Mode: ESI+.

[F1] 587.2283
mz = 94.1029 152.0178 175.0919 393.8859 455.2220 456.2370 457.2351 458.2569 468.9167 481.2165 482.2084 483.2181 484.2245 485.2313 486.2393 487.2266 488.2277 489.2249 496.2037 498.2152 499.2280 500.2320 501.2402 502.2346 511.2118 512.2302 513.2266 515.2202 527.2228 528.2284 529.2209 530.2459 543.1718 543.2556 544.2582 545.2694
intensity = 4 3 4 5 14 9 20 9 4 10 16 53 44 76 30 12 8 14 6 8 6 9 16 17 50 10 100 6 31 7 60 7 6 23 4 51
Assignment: Best ion formula, uncertain: C35H31N4O5+. A better scan would help confirm this. It comes off at 1281 s.

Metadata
Source given for the study: environmental samples
MS platform: Q Exactive
Preparation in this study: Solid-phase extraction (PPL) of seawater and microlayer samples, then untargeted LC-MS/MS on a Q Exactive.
Extract: solid-phase extraction (PPL)
Setting: seaspray mesocosm
Material: total organic matter
Project: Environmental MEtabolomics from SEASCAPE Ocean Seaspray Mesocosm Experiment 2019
